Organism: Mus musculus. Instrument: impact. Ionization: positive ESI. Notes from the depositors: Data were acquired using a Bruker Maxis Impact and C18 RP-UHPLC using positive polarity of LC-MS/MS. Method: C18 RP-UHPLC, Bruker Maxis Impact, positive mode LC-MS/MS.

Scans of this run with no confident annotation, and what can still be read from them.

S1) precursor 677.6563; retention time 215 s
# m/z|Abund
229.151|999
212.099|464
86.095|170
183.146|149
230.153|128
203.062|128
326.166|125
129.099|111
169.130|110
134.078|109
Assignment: Small ions: 86.095 C5H12N+. Often a marker: 86.095 (leucine or isoleucine immonium); isomers are possible.

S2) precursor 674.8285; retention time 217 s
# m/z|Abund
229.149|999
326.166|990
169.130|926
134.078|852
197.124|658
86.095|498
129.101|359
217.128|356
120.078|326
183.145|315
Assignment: Small ions: 86.095 C5H12N+. Often a marker: 86.095 (leucine or isoleucine immonium); isomers are possible.

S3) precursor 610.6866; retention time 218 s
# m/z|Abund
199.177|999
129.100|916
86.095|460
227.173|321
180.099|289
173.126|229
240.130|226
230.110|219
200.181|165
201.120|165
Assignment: Small ions: 86.095 C5H12N+. Often a marker: 86.095 (leucine or isoleucine immonium); isomers are possible.

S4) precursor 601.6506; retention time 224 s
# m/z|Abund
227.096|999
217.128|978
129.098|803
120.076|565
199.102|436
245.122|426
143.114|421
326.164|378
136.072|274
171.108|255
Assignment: Unassigned.

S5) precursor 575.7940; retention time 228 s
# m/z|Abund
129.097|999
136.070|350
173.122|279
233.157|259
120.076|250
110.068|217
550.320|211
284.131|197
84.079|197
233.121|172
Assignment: Small ions: 84.079 C5H10N+. Often a marker: 84.079 (lysine or pipecolate immonium); isomers are possible.

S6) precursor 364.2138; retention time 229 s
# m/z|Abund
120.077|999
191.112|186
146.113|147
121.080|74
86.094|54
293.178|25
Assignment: Candidate ion formulas, none certain: C17H34NO5S+ 0.23.

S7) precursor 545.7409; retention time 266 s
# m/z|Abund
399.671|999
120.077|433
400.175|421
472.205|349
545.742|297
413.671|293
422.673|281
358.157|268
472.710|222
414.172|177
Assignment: No confident match or formula.

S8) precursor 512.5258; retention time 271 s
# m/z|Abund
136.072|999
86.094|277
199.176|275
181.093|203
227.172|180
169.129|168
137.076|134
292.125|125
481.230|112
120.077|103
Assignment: Small ions: 86.094 C5H12N+. Often a marker: 86.094 (leucine or isoleucine immonium); isomers are possible.

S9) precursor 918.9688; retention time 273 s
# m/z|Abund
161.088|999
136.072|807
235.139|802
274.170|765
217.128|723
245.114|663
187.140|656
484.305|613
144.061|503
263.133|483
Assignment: Unknown.

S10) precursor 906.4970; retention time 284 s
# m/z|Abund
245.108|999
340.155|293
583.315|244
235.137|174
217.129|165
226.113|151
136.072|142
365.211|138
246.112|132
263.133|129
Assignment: Unassigned.

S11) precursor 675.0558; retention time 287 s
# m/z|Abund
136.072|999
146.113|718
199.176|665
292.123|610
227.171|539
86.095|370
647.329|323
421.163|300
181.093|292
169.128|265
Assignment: Small ions: 86.095 C5H12N+. Often a marker: 86.095 (leucine or isoleucine immonium); isomers are possible.

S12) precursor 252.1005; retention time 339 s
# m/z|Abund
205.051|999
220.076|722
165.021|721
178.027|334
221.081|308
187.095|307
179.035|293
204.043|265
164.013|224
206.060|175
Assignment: Losses from the precursor: C2H6O to 206.060.

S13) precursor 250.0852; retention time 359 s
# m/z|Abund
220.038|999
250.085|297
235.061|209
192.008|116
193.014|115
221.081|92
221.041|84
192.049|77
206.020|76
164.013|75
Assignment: Candidate ion formulas, none certain: C16H12NO2+ 0.83. Top candidate: [M+H]+ of C16H11NO2.

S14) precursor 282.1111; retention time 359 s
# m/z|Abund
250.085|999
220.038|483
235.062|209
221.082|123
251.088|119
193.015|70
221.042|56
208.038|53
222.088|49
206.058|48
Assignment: Likely formula C17H15NO3 ([M+H]+, ion C17H16NO3+).
Annotated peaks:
206.058 C14H8NO+ (C3H8O2 lost)
250.085 C16H12NO2+ (CH4O lost)

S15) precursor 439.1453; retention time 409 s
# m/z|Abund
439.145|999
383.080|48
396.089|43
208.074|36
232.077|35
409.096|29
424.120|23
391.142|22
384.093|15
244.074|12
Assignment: Losses from the precursor: CH4S to 391.142, C4H8 to 383.080.
